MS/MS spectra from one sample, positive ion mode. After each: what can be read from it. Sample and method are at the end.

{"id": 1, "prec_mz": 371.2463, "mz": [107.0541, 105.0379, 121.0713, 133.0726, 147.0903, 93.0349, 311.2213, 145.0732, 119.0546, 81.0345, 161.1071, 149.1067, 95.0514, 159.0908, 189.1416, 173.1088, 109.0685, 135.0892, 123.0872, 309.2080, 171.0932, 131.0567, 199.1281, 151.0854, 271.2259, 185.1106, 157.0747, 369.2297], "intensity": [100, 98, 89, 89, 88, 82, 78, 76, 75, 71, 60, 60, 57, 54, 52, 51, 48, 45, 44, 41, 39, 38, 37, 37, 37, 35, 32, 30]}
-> No confident formula. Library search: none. RT = 6.4 min

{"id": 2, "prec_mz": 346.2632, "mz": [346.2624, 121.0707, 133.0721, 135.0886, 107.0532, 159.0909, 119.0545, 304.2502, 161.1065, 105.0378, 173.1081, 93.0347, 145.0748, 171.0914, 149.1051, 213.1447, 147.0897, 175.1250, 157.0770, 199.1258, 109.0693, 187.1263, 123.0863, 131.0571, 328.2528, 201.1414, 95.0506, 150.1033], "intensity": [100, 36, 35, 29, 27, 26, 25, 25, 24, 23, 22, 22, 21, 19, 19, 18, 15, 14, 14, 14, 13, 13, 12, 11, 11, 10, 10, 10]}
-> Losses from the precursor: H2O to 328.2528. No confident formula. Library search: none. RT = 7.0 min

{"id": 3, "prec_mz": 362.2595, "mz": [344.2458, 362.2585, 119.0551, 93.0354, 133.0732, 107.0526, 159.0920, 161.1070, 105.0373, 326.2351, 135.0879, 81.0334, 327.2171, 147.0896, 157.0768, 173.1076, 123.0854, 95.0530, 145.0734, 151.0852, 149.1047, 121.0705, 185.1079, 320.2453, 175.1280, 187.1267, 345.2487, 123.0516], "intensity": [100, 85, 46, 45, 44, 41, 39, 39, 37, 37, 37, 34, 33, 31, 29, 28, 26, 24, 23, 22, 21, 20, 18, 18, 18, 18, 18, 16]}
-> Low-mass fragments fit 81.0334 C5H5O+. No confident formula. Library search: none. RT = 7.1 min

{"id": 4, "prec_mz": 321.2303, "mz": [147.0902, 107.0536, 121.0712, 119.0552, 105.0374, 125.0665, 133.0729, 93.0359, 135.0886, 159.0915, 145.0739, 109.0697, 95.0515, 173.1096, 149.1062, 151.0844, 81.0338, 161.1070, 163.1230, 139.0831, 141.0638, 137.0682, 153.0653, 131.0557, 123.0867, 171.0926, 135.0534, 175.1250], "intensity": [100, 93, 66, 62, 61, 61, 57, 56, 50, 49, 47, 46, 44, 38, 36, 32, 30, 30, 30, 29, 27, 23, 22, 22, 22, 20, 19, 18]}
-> Low-mass fragments fit 163.1230 C10H15N2+, 81.0338 C5H5O+. No confident formula. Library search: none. RT = 7.1 min

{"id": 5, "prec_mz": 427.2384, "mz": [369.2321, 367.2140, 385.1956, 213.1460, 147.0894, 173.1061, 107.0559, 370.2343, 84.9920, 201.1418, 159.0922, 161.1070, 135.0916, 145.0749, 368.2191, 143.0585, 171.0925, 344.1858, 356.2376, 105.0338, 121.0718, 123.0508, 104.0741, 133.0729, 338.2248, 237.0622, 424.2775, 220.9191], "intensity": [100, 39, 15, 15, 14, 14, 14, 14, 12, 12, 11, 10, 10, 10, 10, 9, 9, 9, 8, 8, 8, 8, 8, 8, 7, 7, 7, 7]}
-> No confident formula. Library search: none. RT = 7.1 min

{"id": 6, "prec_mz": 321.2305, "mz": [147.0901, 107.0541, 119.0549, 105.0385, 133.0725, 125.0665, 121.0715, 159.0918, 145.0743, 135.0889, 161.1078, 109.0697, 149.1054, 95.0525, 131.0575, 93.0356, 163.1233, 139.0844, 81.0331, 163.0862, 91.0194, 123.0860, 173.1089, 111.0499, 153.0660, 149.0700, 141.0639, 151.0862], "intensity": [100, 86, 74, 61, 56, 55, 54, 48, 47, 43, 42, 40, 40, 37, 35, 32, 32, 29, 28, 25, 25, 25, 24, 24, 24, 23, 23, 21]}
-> Low-mass fragments fit 163.1233 C10H15N2+, 153.0660 C7H9N2O2+, 81.0331 C5H5O+. No confident formula. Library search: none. RT = 7.7 min

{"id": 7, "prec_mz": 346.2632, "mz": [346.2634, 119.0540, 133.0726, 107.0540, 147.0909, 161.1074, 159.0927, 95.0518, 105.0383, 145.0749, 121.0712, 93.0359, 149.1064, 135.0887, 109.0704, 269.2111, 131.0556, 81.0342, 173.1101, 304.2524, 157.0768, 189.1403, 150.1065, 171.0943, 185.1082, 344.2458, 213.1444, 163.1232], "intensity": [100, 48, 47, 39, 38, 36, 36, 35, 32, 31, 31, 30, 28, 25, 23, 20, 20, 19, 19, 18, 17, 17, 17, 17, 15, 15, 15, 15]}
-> Losses from the precursor: C2H2O to 304.2524. No confident formula. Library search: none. RT = 7.8 min

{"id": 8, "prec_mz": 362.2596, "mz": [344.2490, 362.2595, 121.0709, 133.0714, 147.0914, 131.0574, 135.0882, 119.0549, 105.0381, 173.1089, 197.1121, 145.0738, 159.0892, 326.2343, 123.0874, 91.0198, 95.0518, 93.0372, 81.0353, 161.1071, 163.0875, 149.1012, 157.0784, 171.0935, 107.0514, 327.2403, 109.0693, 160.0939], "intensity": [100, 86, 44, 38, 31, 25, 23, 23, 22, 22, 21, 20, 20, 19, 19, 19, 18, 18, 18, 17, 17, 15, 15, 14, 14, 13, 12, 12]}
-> Losses from the precursor: H2O to 344.2490. No confident formula. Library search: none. RT = 8.1 min

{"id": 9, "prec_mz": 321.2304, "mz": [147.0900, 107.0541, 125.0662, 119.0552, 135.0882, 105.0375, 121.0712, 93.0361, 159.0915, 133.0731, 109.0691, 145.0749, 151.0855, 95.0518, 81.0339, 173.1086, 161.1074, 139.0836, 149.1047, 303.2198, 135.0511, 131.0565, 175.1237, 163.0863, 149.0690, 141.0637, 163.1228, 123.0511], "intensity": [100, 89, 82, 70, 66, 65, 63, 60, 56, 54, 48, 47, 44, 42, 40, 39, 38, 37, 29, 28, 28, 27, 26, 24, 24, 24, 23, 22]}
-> Losses from the precursor: H2O to 303.2198. Low-mass fragments fit 163.1228 C10H15N2+, 81.0339 C5H5O+. No confident formula. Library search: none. RT = 8.3 min

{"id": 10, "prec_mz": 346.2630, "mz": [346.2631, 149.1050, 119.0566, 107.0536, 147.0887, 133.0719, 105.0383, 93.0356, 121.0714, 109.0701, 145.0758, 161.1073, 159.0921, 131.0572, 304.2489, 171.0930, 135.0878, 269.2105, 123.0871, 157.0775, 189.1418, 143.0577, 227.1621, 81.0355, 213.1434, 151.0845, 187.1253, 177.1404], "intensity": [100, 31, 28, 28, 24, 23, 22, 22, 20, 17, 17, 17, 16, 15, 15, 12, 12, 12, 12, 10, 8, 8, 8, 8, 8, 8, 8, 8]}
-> No confident formula. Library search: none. RT = 8.5 min

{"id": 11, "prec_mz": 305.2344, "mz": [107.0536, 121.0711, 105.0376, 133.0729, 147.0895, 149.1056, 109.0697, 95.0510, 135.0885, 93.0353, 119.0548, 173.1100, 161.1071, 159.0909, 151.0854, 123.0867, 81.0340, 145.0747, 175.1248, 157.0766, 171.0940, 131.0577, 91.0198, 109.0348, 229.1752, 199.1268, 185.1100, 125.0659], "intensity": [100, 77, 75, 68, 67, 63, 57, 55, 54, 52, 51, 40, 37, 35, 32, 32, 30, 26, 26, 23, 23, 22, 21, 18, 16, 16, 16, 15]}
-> Low-mass fragments fit 81.0340 C5H5O+. No confident formula. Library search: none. RT = 8.6 min

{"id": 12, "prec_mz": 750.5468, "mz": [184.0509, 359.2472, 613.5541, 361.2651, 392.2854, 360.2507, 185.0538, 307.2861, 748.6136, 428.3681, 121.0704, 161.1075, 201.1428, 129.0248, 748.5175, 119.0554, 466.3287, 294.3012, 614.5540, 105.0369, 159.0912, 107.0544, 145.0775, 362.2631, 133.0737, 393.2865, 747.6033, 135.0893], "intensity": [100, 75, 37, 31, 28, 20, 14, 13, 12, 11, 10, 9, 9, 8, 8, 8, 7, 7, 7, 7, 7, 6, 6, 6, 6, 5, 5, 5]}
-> No confident formula. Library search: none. RT = 8.8 min

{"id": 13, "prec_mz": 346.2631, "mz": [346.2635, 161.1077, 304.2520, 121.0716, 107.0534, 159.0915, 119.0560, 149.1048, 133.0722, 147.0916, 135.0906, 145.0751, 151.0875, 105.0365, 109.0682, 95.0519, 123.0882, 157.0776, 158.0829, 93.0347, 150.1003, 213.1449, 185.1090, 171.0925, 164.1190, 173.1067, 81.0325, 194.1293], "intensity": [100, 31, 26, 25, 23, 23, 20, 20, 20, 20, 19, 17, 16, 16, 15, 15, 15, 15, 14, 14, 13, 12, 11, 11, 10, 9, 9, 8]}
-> Losses from the precursor: C2H2O to 304.2520. No confident formula. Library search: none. RT = 9.1 min

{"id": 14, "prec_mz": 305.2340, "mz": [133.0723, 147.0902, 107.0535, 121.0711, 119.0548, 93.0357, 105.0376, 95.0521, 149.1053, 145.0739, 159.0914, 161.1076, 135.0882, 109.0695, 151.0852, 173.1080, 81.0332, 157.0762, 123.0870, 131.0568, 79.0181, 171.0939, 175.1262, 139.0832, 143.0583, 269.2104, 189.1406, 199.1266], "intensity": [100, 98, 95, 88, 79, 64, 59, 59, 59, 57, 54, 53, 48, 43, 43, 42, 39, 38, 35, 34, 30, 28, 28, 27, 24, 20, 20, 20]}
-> Low-mass fragments fit 81.0332 C5H5O+, 79.0181 C5H3O+. No confident formula. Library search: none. RT = 9.2 min

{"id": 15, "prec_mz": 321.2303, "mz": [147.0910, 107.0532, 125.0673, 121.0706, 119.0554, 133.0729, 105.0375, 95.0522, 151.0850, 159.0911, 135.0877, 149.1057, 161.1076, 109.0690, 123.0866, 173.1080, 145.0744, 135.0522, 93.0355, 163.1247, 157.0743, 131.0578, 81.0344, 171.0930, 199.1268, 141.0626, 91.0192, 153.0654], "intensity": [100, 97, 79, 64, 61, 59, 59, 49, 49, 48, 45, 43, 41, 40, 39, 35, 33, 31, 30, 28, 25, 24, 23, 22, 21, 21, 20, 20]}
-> No confident formula. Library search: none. RT = 9.4 min

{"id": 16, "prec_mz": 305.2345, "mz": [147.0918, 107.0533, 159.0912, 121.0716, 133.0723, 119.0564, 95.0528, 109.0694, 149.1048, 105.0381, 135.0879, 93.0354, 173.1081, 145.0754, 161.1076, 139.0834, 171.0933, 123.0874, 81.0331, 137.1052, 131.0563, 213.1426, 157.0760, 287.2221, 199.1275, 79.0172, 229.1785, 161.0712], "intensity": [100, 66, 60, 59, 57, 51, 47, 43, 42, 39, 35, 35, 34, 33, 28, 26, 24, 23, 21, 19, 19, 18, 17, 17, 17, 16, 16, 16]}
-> Low-mass fragments fit 81.0331 C5H5O+. No confident formula. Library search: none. RT = 9.8 min

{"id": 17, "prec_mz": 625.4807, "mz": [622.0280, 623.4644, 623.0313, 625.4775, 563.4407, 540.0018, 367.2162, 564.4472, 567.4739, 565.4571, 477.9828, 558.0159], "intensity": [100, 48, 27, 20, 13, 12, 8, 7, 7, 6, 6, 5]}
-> Tentative composition C38H66NaO5+. Another ion of the same compound would help confirm this. Some main peaks are unassigned, so the spectrum may be mixed. RT = 10.4 min

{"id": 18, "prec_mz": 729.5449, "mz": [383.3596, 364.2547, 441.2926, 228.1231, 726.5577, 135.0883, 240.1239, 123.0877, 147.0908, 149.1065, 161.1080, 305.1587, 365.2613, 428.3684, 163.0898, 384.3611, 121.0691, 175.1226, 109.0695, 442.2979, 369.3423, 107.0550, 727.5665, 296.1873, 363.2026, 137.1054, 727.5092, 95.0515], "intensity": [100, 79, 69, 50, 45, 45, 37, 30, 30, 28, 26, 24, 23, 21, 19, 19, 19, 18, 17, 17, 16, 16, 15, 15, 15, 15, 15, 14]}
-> No confident formula. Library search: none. RT = 10.5 min

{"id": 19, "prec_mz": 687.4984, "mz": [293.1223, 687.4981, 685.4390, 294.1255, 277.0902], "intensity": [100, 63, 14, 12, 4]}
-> Ranked ion formulas (unconfirmed): C37H71N2O7S+ 0.33. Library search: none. RT = 11.6 min

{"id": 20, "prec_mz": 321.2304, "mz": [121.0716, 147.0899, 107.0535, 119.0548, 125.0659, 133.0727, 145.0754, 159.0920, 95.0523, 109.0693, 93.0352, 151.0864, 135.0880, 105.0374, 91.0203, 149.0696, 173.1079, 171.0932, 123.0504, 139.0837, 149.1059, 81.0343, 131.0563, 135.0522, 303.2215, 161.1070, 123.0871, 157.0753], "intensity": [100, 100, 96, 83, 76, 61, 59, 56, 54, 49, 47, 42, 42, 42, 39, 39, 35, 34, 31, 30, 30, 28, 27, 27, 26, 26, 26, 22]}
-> No confident formula. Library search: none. RT = 12.4 min

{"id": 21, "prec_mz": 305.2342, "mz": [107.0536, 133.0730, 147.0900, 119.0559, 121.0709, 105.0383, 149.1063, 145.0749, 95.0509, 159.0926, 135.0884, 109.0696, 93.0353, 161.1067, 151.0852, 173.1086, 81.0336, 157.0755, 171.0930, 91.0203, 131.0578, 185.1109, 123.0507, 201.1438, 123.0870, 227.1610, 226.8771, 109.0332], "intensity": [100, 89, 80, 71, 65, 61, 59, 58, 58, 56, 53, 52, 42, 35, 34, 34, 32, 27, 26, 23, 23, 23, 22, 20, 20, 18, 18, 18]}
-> Low-mass fragments fit 81.0336 C5H5O+. No confident formula. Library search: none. RT = 12.5 min

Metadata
Organism or sample type: Sarcophyton glaucum
Instrument: maXis
Run details: method: C18 reverse phase, ESI positive, maXis; extract: dichloromethane-methanol (1:1); latitude and longitude as deposited: 7.34 N, 134.43 E; material: soft coral tissue, dried; genotype: clade D
Study: Sarcophyton coral samples from Palau
Tags: coral
